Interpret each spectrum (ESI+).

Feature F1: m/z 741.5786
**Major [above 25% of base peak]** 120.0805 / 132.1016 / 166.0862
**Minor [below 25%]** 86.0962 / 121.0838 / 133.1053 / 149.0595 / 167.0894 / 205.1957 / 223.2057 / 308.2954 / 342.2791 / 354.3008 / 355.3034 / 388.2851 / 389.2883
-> Fragments with one fitting formula: 166.0862 C9H12NO2+, 132.1016 C6H14NO2+, 120.0805 C8H10N+, 86.0962 C5H12N+. Eluted at 8.1 min.

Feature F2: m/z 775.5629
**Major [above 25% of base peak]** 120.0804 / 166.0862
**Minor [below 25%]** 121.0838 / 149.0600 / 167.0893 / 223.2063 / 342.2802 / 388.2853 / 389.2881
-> Fragments with one fitting formula: 166.0862 C9H12NO2+, 120.0804 C8H10N+. Eluted at 8.1 min.

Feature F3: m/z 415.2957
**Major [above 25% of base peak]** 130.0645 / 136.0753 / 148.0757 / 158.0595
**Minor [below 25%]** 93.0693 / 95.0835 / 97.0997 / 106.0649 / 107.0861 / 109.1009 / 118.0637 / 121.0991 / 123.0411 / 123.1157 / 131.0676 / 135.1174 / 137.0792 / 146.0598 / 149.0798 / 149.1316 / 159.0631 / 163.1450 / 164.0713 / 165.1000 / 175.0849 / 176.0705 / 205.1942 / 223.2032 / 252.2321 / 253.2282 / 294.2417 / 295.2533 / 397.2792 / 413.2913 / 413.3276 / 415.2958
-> Likely Trp-C14:0, CCCCCCCCCCCCCC(=O)NC(Cc1c[nH]c2ccccc12)C(=O)O or a close isomer (C25H38N2O3, [M+H]+). A better scan would help confirm this. Eluted at 8.1 min.
Candidates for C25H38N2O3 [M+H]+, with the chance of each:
Trp-C14:0, CCCCCCCCCCCCCC(=O)NC(Cc1c[nH]c2ccccc12)C(=O)O 0.41
none of these 0.59
Annotated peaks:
294.2417 C18H32NO2+
252.2321 C16H30NO+
205.1942 C15H25+
176.0705 C10H10NO2+
164.0713 C9H10NO2+
158.0595 C10H8NO+
148.0757 C9H10NO+
146.0598 C9H8NO+
136.0753 C8H10NO+
135.1174 C10H15+
130.0645 C9H8N+

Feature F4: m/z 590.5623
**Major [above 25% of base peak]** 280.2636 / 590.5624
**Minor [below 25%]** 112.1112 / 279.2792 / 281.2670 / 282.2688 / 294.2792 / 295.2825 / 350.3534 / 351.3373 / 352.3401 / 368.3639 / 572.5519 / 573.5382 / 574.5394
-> Tentative formulas, best first: C37H72N3O2+ (score 0.88, explains 64%). The first would be C37H71N3O2 as [M+H]+. Assuming C37H72N3O2+: main product ions: 351.3373 C22H43N2O+, 294.2792 C19H36NO+, 280.2636 C18H34NO+. Eluted at 8.1 min.

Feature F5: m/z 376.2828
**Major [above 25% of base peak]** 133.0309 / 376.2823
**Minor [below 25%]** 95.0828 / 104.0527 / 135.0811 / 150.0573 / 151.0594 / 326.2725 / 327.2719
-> Ion formula probably C21H39NNaO3+. This ion alone may not settle the call. Eluted at 8.1 min.

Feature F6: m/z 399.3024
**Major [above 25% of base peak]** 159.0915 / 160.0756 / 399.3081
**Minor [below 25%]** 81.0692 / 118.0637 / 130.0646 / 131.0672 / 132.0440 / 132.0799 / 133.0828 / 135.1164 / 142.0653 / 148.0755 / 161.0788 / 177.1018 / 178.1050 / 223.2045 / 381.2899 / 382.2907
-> Ion C25H39N2O2+, likely [M+H]+ of C25H38N2O2; structure open. Eluted at 8.2 min.
Annotated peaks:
177.1018 C10H13N2O+
160.0756 C10H10NO+
159.0915 C10H11N2+
142.0653 C10H8N+
132.0799 C9H10N+
132.0440 C8H6NO+
130.0646 C9H8N+

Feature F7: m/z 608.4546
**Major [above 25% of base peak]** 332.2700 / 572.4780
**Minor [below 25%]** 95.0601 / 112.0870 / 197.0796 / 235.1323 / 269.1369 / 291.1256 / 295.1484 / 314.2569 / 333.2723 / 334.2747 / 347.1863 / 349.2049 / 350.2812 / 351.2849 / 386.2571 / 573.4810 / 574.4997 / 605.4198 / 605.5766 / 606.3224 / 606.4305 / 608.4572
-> Fragments with one fitting formula: 112.0870 C5H10N3+, 95.0601 C5H7N2+. Eluted at 8.3 min.

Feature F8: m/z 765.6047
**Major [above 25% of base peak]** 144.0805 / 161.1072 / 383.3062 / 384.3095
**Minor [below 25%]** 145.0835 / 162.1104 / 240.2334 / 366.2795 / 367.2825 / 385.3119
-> The ion at 383.3062 would be the monomer if this is a proton-bound dimer. Fragments with one fitting formula: 161.1072 C10H13N2+, 144.0805 C10H10N+. Eluted at 8.4 min.

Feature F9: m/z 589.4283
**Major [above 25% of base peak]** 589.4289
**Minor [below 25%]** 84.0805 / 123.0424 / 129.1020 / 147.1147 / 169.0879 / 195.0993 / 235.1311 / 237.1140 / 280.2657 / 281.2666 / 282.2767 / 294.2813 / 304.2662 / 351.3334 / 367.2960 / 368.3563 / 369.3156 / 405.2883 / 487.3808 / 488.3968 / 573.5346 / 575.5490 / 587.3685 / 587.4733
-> Fragments with one fitting formula: 129.1020 C6H13N2O+, 84.0805 C5H10N+. Eluted at 8.5 min.

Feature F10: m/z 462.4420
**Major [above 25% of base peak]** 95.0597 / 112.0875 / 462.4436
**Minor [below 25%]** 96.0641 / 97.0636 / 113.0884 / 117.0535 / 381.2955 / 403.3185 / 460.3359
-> Fragments with one fitting formula: 95.0597 C5H7N2+. Tentative formulas, best first: C29H56N3O+ (score 0.21, explains 53%). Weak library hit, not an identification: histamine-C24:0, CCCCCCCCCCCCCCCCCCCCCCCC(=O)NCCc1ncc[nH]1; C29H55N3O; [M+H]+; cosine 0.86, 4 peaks. Eluted at 8.7 min.

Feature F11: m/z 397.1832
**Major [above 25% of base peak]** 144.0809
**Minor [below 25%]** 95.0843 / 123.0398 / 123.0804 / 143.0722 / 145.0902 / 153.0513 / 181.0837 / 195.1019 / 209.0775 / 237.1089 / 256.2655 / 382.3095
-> The ion is C18H30NaO8+. A better scan would help confirm this. Much of the strong signal is not assigned to this ion. Eluted at 8.9 min.

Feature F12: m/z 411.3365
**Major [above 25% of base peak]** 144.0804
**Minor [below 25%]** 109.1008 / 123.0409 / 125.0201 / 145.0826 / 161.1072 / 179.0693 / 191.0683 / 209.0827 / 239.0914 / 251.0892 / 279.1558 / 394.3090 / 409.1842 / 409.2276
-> Tentative formulas, best first: C27H43N2O+ (score 0.79, explains 48%). The first would be C27H42N2O as [M+H]+. Assuming C27H43N2O+: fragments: 394.3090 C27H40NO+, 144.0804 C10H10N+. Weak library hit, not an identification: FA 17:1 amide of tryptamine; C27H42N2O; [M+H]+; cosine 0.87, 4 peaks. Eluted at 8.9 min.

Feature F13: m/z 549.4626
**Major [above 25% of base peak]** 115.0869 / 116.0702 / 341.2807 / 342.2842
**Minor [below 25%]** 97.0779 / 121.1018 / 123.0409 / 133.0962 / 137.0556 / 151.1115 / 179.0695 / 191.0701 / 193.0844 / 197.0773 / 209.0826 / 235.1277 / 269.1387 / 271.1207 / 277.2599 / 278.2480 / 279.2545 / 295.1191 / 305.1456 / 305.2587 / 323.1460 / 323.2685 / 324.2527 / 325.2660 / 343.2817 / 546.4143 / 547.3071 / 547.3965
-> Ion C33H61N2O4+, likely [M+H]+ of C33H60N2O4; structure open. Eluted at 9.2 min.

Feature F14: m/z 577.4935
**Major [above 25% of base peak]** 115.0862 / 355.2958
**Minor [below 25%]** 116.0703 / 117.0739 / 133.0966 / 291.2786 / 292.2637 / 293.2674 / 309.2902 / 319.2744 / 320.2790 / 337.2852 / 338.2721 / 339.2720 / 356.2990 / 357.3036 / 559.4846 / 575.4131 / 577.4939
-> Tentative formulas, best first: C35H65N2O4+ (score 0.85, explains 69%). The first would be C35H64N2O4 as [M+H]+. Assuming C35H65N2O4+: fragment formulas: 355.2958 C20H39N2O3+, 337.2852 C20H37N2O2+, 319.2744 C20H35N2O+, 292.2637 C19H34NO+, 133.0966 C5H13N2O2+, 116.0703 C5H10NO2+, 115.0862 C5H11N2O+. Eluted at 9.5 min.

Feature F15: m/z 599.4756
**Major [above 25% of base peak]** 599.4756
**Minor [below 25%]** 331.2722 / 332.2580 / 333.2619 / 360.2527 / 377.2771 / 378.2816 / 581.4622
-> Tentative formulas, best first: C35H64N2NaO4+ (score 0.78, explains 80%). The first would be C35H64N2O4 as [M+Na]+. Assuming C35H64N2NaO4+: peaks explained: 581.4622 C35H62N2NaO3+, 377.2771 C20H38N2NaO3+, 360.2527 C22H34NO3+, 332.2580 C21H34NO2+, 331.2722 C19H36N2NaO+. Eluted at 9.5 min.

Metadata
Instrument: maXis
Material: synthetic N-acyl amide mixture from C15:1 fatty acid
Run type: standard
Method: LC-MS/MS positive mode, maXis Q-ToF
Title: Synthetic mixtures of acyl amides
Keywords: acyl amides, lipid
